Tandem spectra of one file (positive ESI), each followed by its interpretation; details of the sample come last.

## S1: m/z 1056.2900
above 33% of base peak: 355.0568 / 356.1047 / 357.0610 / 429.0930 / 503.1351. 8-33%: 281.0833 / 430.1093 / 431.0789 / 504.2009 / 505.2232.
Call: Likely siloxane background ion. This scan alone may not settle the call. Eluted at 25.2 min.

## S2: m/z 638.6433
above 33% of base peak: 284.2950 [C18H38NO+] / 620.6345 [C41H82NO2+ loss of H2O]. 8-33%: 266.2843 [C18H36N+] / 354.3733 [C23H48NO+]. below 8%: 283.2634 [C18H35O2+] / 302.3055 [C18H40NO2+] / 311.2947 [C20H39O2+] / 602.6246 [C41H80NO+ loss of 2 H2O].
Call: Likely the lipid Cer 41:0;O2 (C41H83NO3, [M+H]+). Eluted at 25.2 min.

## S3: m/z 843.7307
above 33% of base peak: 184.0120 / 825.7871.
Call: Ion formula probably C49H100N2O6P+. Eluted at 25.1 min.

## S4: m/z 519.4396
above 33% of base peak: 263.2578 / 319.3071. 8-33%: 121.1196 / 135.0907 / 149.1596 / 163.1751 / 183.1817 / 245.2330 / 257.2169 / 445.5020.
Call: Ion formula probably C33H59O4+. This scan alone may not settle the call. Eluted at 25.4 min.

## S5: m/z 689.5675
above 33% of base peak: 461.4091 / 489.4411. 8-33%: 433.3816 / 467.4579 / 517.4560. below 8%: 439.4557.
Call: Composition C41H78NaO6+; not identified further. This scan alone may not settle the call. Eluted at 25.2 min.

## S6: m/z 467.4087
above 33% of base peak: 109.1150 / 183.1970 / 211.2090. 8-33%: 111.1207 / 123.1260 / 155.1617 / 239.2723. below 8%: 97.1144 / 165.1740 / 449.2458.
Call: Ion formula probably C29H55O4+. Possibly formed in the source. Eluted at 25.2 min.

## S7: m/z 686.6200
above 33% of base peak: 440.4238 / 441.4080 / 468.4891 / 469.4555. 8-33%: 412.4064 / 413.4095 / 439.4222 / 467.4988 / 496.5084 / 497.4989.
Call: Ion formula probably C41H82NO6+. What was isolated is the M+2 isotope of that ion. Eluted at 25.3 min.

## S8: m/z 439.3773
above 33% of base peak: 95.0853 [C7H11+] / 109.1010 [C8H13+] / 183.1743 [C12H23O+] / 439.3780 [C27H51O4+ (precursor)]. 8-33%: 123.1167 [C9H15+] / 165.1638 [C12H21+]. below 8%: 97.1009 [C7H13+] / 155.1431 [C10H19O+] / 327.0780 / 383.1405.
Call: Ion formula probably C27H51O4+. Class: Glycerolipids. Eluted at 25.4 min.

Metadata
Species: Homo sapiens
MS platform: LTQ Velos ETD
Study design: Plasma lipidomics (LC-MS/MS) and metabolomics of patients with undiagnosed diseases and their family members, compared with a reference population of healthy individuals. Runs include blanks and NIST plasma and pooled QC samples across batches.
Method: LC-MS/MS lipidomics, positive mode
Material: blood plasma
Dataset: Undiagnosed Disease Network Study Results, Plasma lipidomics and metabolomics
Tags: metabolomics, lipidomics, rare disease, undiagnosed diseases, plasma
